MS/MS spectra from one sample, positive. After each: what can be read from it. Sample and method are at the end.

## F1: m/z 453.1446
165.068 | 32 = C13H9+; 167.074 | 15; 178.064 | 10 = C13H8N+; 194.072 | 32; 195.071 | 10; 196.074 | 22; 206.060 | 9 = C14H8NO+; 207.079 | 10 = C15H11O+; 208.063 | 8 = C10H11ClN3+; 222.076 | 12; 223.087 | 68; 224.085 | 8; 251.092 | 100; 252.094 | 19
Interpretation: Tentatively CCCCc1nc(Cl)c(C(=O)O)n1Cc1ccc(-c2ccc(O)cc2-c2nn[nH]n2)cc1 or a related isomer (C22H21ClN6O3, [M+H]+). Likely class: Benzene and substituted derivatives. Estimated probability 0.52. Eluted at 3.2 min.
Possible structures for C22H21ClN6O3 [M+H]+ (probability): CCCCc1nc(Cl)c(C(=O)O)n1Cc1ccc(-c2ccccc2-c2nn[nH]n2)c(O)c1 (in silico) 9%; CCCCc1nc(Cl)c(C(=O)O)n1Cc1ccc(-c2ccc(O)cc2-c2nn[nH]n2)cc1 8%; CCCCc1nc(Cl)c(C(=O)O)n1Cc1ccc(-c2cc(O)ccc2-c2nn[nH]n2)cc1 (in silico) 4%; something else 79%

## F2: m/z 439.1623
180.082 | 14; 192.067 | 15; 207.092 | 100 = C13H16Cl+; 208.096 | 13; 235.093 | 59 = C9H11N6O2+; 261.157 | 15; 339.159 | 14; 340.176 | 14 = C18H22N5O2+ (C4H2ClN lost); 375.132 | 44 = C17H20ClN6O2+ (C5H4 lost); 376.148 | 14; 377.133 | 13; 393.153 | 19; 403.145 | 56; 421.153 | 21 = C22H22ClN6O+ (H2O lost)
Interpretation: Ion C22H24ClN6O2+, likely [M+H]+ of C22H23ClN6O2; structure open. Estimated probability 0.74. Eluted at 3.1 min.
Possible structures for C22H23ClN6O2 [M+H]+ (probability): CCCC(O)c1nc(Cl)c(CO)n1Cc1ccc(-c2ccccc2-c2nn[nH]n2)cc1 30%; CC(O)CCc1nc(Cl)c(CO)n1Cc1ccc(-c2ccccc2-c2nn[nH]n2)cc1 25%; CCCCc1nc(Cl)c(C(O)O)n1Cc1ccc(-c2ccccc2-c2nn[nH]n2)cc1 3%; something else 42%

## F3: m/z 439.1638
130.064 | 20 = C9H8N+; 178.073 | 13; 179.075 | 15; 180.078 | 14 = C7H15ClNO2+; 189.073 | 20; 190.064 | 13 = C14H8N+; 191.071 | 19; 192.079 | 15 = C8H15ClNO2+; 205.076 | 15 = C14H9N2+; 207.092 | 100; 235.098 | 23; 375.136 | 28; 393.144 | 20; 403.149 | 15
Interpretation: Ion C22H24ClN6O2+, likely [M+H]+ of C22H23ClN6O2; structure open. Estimated probability 0.74. Eluted at 3.1 min.
Possible structures for C22H23ClN6O2 [M+H]+ (probability): CCCC(O)c1nc(Cl)c(CO)n1Cc1ccc(-c2ccccc2-c2nn[nH]n2)cc1 35%; CCCCc1nc(Cl)c(C(O)O)n1Cc1ccc(-c2ccccc2-c2nn[nH]n2)cc1 11%; CC(O)CCc1nc(Cl)c(CO)n1Cc1ccc(-c2ccccc2-c2nn[nH]n2)cc1 9%; CCC(O)Cc1nc(Cl)c(CO)n1Cc1ccc(-c2ccccc2-c2nn[nH]n2)cc1 5%; CCCCC1=NC(Cl)C(C(=O)O)N1Cc1ccc(-c2ccccc2-c2nn[nH]n2)cc1 5%; something else 35%

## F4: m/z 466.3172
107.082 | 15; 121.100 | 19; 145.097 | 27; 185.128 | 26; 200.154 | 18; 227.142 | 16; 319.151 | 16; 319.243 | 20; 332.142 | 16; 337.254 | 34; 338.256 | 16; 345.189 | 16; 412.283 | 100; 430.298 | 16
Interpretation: Composition C26H44NO6+; not identified further. Eluted at 3.2 min.

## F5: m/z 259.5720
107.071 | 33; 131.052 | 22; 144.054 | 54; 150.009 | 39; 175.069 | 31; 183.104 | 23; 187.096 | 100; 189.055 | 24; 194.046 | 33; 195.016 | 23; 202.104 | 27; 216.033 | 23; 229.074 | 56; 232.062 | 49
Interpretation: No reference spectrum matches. Formula: undetermined. Eluted at 3.0 min.

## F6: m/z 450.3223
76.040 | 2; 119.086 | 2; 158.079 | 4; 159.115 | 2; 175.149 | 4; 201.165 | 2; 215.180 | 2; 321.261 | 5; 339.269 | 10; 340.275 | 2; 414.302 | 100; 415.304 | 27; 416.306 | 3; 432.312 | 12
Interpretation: Composition C26H44NO5+; not identified further. This scan alone may not settle the call. Eluted at 3.6 min.

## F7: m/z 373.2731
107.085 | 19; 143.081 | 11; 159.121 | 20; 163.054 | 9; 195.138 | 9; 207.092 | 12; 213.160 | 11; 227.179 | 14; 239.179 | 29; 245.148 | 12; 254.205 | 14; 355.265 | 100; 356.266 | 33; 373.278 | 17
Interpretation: Composition C24H37O3+; not identified further. Eluted at 3.5 min.

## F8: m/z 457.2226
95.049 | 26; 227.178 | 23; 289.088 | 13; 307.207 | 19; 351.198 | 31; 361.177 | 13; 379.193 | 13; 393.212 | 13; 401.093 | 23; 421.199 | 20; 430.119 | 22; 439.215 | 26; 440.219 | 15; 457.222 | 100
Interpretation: Ion formula probably C26H33O7+. Eluted at 3.0 min.

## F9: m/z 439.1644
169.053 | 9 = C8H10ClN2+; 180.080 | 11 = C13H10N+; 192.079 | 14 = C14H10N+; 205.076 | 9; 207.091 | 100 = C14H11N2+; 208.094 | 13; 235.098 | 37; 339.161 | 12; 375.137 | 37; 377.134 | 9; 403.144 | 40 = C22H20ClN6+ (2 H2O lost); 404.146 | 10; 405.140 | 11; 421.154 | 19 = C22H22ClN6O+ (H2O lost)
Interpretation: Ion C22H24ClN6O2+, likely [M+H]+ of C22H23ClN6O2; structure open. Likely class: Azoles. Estimated probability 0.96. Eluted at 3.0 min.
Possible structures for C22H23ClN6O2 [M+H]+ (probability): CC(O)CCc1nc(Cl)c(CO)n1Cc1ccc(-c2ccccc2-c2nn[nH]n2)cc1 19%; CCCC(O)c1nc(Cl)c(CO)n1Cc1ccc(-c2ccccc2-c2nn[nH]n2)cc1 15%; something else 66%

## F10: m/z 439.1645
152.064 | 9; 169.060 | 7; 178.056 | 7; 180.080 | 21 = C13H10N+; 190.065 | 9 = C14H8N+; 192.077 | 15; 205.073 | 14 = C8H14ClN2O2+; 206.081 | 7; 207.091 | 100 = C14H11N2+; 208.088 | 8 = C12H15ClN+; 235.096 | 21; 258.102 | 6; 375.140 | 14; 403.147 | 16
Interpretation: Ion C22H24ClN6O2+, likely [M+H]+ of C22H23ClN6O2; structure open. Likely class: Azoles. Estimated probability 0.91. Eluted at 3.0 min.
Possible structures for C22H23ClN6O2 [M+H]+ (probability): CC(O)CCc1nc(Cl)c(CO)n1Cc1ccc(-c2ccccc2-c2nn[nH]n2)cc1 19%; CCCC(O)c1nc(Cl)c(CO)n1Cc1ccc(-c2ccccc2-c2nn[nH]n2)cc1 15%; something else 66%

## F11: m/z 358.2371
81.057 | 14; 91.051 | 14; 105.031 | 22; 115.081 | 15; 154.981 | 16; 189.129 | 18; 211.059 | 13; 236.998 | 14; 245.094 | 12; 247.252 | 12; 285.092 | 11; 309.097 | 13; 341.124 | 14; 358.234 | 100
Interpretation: Ion formula probably C22H32NO3+. Much of the strong signal is not assigned to this ion. Eluted at 3.3 min.

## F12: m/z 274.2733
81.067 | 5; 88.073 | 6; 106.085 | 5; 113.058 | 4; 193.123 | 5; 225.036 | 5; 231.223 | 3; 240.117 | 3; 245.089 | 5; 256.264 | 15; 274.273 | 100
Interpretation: Ion formula probably C16H36NO2+. This scan alone may not settle the call. Eluted at 3.6 min.

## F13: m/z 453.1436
165.068 | 21 = C7H14ClO2+; 168.079 | 11 = C12H10N+; 178.065 | 13 = C13H8N+; 194.071 | 41; 195.086 | 13 = C8H11N4O2+; 196.075 | 22 = C13H10NO+; 205.074 | 18 = C8H14ClN2O2+; 206.061 | 14 = C11H11ClN2+•; 207.066 | 10 = C12H7N4+; 222.078 | 12; 223.086 | 79 = C14H11N2O+; 224.091 | 11; 251.093 | 100; 252.094 | 13
Interpretation: Tentatively CCCCc1nc(Cl)c(C(=O)O)n1Cc1ccc(-c2ccc(O)cc2-c2nn[nH]n2)cc1 or a related isomer (C22H21ClN6O3, [M+H]+). Likely class: Benzene and substituted derivatives. Estimated probability 0.52. Eluted at 3.2 min.
Possible structures for C22H21ClN6O3 [M+H]+ (probability): CCCCc1nc(Cl)c(C(=O)O)n1Cc1ccc(-c2ccccc2-c2nn[nH]n2)c(O)c1 (in silico) 9%; CCCCc1nc(Cl)c(C(=O)O)n1Cc1ccc(-c2ccc(O)cc2-c2nn[nH]n2)cc1 8%; CCCCc1nc(Cl)c(C(=O)O)n1Cc1ccc(-c2cc(O)ccc2-c2nn[nH]n2)cc1 (in silico) 4%; something else 79%

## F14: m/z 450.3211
119.083 | 6; 133.100 | 13 = C10H13+; 145.097 | 12; 149.135 | 9; 151.109 | 9; 158.079 | 8; 201.159 | 21; 238.137 | 8; 239.181 | 7; 321.258 | 8 = C24H33+ (C2H11NO5 lost); 339.273 | 14; 414.299 | 100 = C26H40NO3+ (2 H2O lost); 415.305 | 25; 416.302 | 10
Interpretation: Likely Glycoursodeoxycholic acid, CC(CCC(=O)NCC(=O)O)C1CCC2C3C(O)CC4CC(O)CCC4(C)C3CCC12C (C26H43NO5, [M+H]+). Likely class: Steroids and steroid derivatives. This scan alone may not settle the call. Estimated probability 0.78. Eluted at 3.6 min.
Possible structures for C26H43NO5 [M+H]+ (probability): Glycoursodeoxycholic acid, CC(CCC(=O)NCC(=O)O)C1CCC2C3C(O)CC4CC(O)CCC4(C)C3CCC12C 78%; glycodeoxycholic acid, CC(CCC(=O)NCC(=O)O)C1CCC2C3CCC4CC(O)CCC4(C)C3CC(O)C12C 3%; something else 19%

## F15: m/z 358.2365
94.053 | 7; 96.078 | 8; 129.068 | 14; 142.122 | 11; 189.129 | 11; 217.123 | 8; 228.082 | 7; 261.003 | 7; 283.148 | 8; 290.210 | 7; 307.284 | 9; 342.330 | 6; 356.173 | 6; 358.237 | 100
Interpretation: Ion formula probably C22H32NO3+. Eluted at 3.3 min.

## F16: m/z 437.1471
115.053 | 8 = C9H7+; 131.082 | 9 = C5H11N2O2+; 167.069 | 9 = C4H12ClN4O+; 178.073 | 9 = C6H13ClN3O+; 180.082 | 31; 190.065 | 12 = C14H8N+; 195.873 | 8; 197.064 | 8; 205.073 | 11 = C8H14ClN2O2+; 207.090 | 46; 208.096 | 11; 235.097 | 100 = C14H11N4+; 236.103 | 22; 349.223 | 9
Interpretation: Likely Losartan carboxylic acid, CCCCc1nc(Cl)c(C(=O)O)n1Cc1ccc(-c2ccccc2-c2nn[nH]n2)cc1 (C22H21ClN6O2, [M+H]+). Estimated probability 0.82. Eluted at 3.5 min.
Possible structures for C22H21ClN6O2 [M+H]+ (probability): Losartan carboxylic acid, CCCCc1nc(Cl)c(C(=O)O)n1Cc1ccc(-c2ccccc2-c2nn[nH]n2)cc1 82%; something else 18%

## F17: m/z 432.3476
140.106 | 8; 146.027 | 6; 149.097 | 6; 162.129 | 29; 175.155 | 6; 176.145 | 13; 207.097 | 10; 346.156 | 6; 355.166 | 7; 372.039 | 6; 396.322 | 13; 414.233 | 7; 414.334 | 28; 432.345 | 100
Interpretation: Ion formula probably C27H46NO3+. Eluted at 3.1 min.

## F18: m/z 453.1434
165.069 | 3; 168.080 | 2; 194.072 | 10 = C11H13ClN+; 195.088 | 3; 196.074 | 8; 205.076 | 4; 206.060 | 4 = C14H8NO+; 208.063 | 2; 222.078 | 3; 223.086 | 53 = C14H11N2O+; 224.090 | 7; 251.092 | 100; 252.096 | 14; 453.144 | 6 = C22H22ClN6O3+ precursor
Interpretation: Tentatively CCCCc1nc(Cl)c(C(=O)O)n1Cc1ccc(-c2ccc(O)cc2-c2nn[nH]n2)cc1 or a related isomer (C22H21ClN6O3, [M+H]+). Likely class: Benzene and substituted derivatives. Estimated probability 0.52. Eluted at 3.2 min.
Possible structures for C22H21ClN6O3 [M+H]+ (probability): CCCCc1nc(Cl)c(C(=O)O)n1Cc1ccc(-c2ccccc2-c2nn[nH]n2)c(O)c1 (in silico) 9%; CCCCc1nc(Cl)c(C(=O)O)n1Cc1ccc(-c2ccc(O)cc2-c2nn[nH]n2)cc1 8%; CCCCc1nc(Cl)c(C(=O)O)n1Cc1ccc(-c2cc(O)ccc2-c2nn[nH]n2)cc1 (in silico) 4%; something else 79%

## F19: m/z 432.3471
84.079 | 5; 98.099 | 3; 108.099 | 3; 112.074 | 8; 146.023 | 3; 147.106 | 3; 149.092 | 3; 161.129 | 5; 162.125 | 6; 255.202 | 4; 396.328 | 5; 414.336 | 96 = C27H44NO2+ (H2O lost); 415.343 | 23 = C27H45NO2+•; 432.347 | 100 = C27H46NO3+ precursor
Interpretation: Tentatively CC1CNC2C(C)C3C(CC4C5CCC6CC(O)CCC6(C)C5CCC43C)OC2(O)C1 or a related isomer (C27H45NO3, [M+H]+). Likely class: Steroids and steroid derivatives. Estimated probability 0.50. Eluted at 3.1 min.
Possible structures for C27H45NO3 [M+H]+ (probability): CC1CNC2C(C)C3C(CC4C5CCC6CC(O)CCC6(C)C5CCC43C)OC2(O)C1 35%; CC1CNC2(CC1O)OC1CC3C4CCC5CC(O)CCC5(C)C4CCC3(C)C1C2C 6%; Peimine, CC1CCC2N(C1)CC1C3CC4C(CC(O)C5CC(O)CCC54C)C3CCC1C2(C)O 3%; something else 56%

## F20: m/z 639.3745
211.123 | 34 = C14H15N2+; 225.137 | 16 = C15H17N2+; 269.130 | 15 = C21H17+; 270.135 | 11 = C16H18N2O2+•; 285.161 | 32 = C22H21+; 301.153 | 30 = C17H21N2O3+; 329.154 | 13 = C23H21O2+; 343.163 | 32 = C19H23N2O4+; 344.175 | 61 = C22H22N3O+; 345.175 | 17 = C14H25N4O6+; 468.248 | 85 = C26H34N3O5+ (C9H17NO2 lost); 469.252 | 16; 593.333 | 100 = C33H45N4O6+ (C2H6O lost); 594.336 | 33
Interpretation: Ion C35H51N4O7+, likely [M+H]+ of C35H50N4O7; structure open. This scan alone may not settle the call. Estimated probability 0.72. Eluted at 3.0 min.

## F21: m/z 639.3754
211.120 | 6; 285.158 | 5 = C17H21N2O2+; 286.165 | 5 = C14H24NO5+; 289.154 | 5 = C16H21N2O3+; 301.152 | 6 = C17H21N2O3+; 303.182 | 5; 344.170 | 22 = C16H26NO7+; 466.238 | 10 = C22H34N4O7+•; 468.250 | 40 = C26H34N3O5+ (C9H17NO2 lost); 469.261 | 8 = C22H37N4O7+ (C13H14 lost); 591.323 | 8; 593.331 | 100 = C33H45N4O6+ (C2H6O lost); 594.334 | 23; 639.371 | 12 = C35H51N4O7+ precursor
Interpretation: Ion C35H51N4O7+, likely [M+H]+ of C35H50N4O7; structure open. Estimated probability 0.75. Eluted at 2.9 min.

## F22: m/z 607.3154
283.151 | 13; 297.127 | 13 = C22H17O+; 299.139 | 42 = C17H19N2O3+; 301.155 | 23; 332.178 | 14 = C14H26N3O6+; 333.189 | 16 = C16H29O7+; 346.192 | 35; 392.199 | 16 = C25H28O4+•; 406.216 | 19; 464.210 | 18 = C30H28N2O3+•; 465.228 | 16; 589.305 | 100; 590.293 | 26; 591.309 | 15
Interpretation: Ion formula probably C33H43N4O7+. This scan alone may not settle the call. Estimated probability 0.72. Eluted at 3.1 min.

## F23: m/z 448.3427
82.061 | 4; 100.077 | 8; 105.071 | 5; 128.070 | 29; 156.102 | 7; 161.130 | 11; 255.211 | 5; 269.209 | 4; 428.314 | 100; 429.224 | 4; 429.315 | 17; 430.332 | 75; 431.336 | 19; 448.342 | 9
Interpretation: Composition C27H46NO4+; not identified further. Eluted at 3.0 min.

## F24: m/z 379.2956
81.069 | 13 = C6H9+; 117.066 | 13 = C4H9N2O2+; 128.062 | 11 = C10H8+•; 147.083 | 13; 181.098 | 9; 255.175 | 10; 273.185 | 21; 290.214 | 15; 344.252 | 19; 361.285 | 100 = C22H37N2O2+ (H2O lost); 361.344 | 16; 362.285 | 13; 377.153 | 10; 379.296 | 31 = C22H39N2O3+ precursor
Interpretation: Ion formula probably C22H39N2O3+. Estimated probability 0.57. Eluted at 3.2 min.

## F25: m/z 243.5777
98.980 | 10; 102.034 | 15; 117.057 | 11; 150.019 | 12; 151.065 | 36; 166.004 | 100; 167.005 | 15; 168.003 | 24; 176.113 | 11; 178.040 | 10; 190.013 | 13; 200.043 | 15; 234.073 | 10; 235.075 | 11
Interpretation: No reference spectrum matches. Formula: undetermined. Eluted at 3.2 min.

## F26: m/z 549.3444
136.110 | 8; 195.092 | 14 = C13H11N2+; 211.125 | 15; 212.118 | 7 = C13H14N3+; 225.139 | 18 = C15H17N2+; 227.154 | 16 = C15H19N2+; 269.123 | 7 = C11H17N4O4+; 271.141 | 11; 285.157 | 17; 299.175 | 74 = C18H23N2O2+; 300.185 | 83 = C23H24+•; 301.185 | 25 = C13H25N4O4+; 425.269 | 17; 549.341 | 100 = C32H45N4O4+ precursor
Interpretation: Ion C32H45N4O4+, likely [M+H]+ of C32H44N4O4; structure open. Likely class: Tetrapyrroles and derivatives. This scan alone may not settle the call. Estimated probability 0.85. Eluted at 3.1 min.

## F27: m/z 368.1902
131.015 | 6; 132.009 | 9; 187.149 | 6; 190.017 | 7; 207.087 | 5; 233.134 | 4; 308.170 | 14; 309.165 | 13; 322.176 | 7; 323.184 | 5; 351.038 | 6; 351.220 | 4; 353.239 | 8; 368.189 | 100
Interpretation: Ion formula probably C19H30NO4S+. This scan alone may not settle the call. Eluted at 3.3 min.

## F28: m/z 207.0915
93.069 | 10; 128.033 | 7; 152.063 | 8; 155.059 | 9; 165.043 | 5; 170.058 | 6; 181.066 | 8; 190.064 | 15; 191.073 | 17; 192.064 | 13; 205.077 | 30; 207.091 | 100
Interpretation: Ion formula probably C14H11N2+. May be an in-source fragment. Eluted at 3.2 min.

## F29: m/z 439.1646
169.053 | 7 = C8H10ClN2+; 180.080 | 14 = C13H10N+; 190.065 | 8 = C14H8N+; 192.079 | 14 = C8H15ClNO2+; 205.075 | 13 = C14H9N2+; 206.083 | 9; 207.092 | 100; 208.095 | 13; 235.098 | 34; 339.160 | 10; 375.137 | 34; 403.143 | 31 = C22H20ClN6+ (2 H2O lost); 405.141 | 8; 421.153 | 12 = C22H22ClN6O+ (H2O lost)
Interpretation: Ion C22H24ClN6O2+, likely [M+H]+ of C22H23ClN6O2; structure open. Likely class: Azoles. Estimated probability 0.96. Eluted at 3.0 min.
Possible structures for C22H23ClN6O2 [M+H]+ (probability): CC(O)CCc1nc(Cl)c(CO)n1Cc1ccc(-c2ccccc2-c2nn[nH]n2)cc1 19%; CCCC(O)c1nc(Cl)c(CO)n1Cc1ccc(-c2ccccc2-c2nn[nH]n2)cc1 15%; something else 66%

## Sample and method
Sample origin: Homo sapiens
Acquired on: maXis
Material: feces
Method: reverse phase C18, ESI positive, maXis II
Extract: methanol-water (1:1)
Clinical group: liver cirrhosis
Dataset: twin study
Accession: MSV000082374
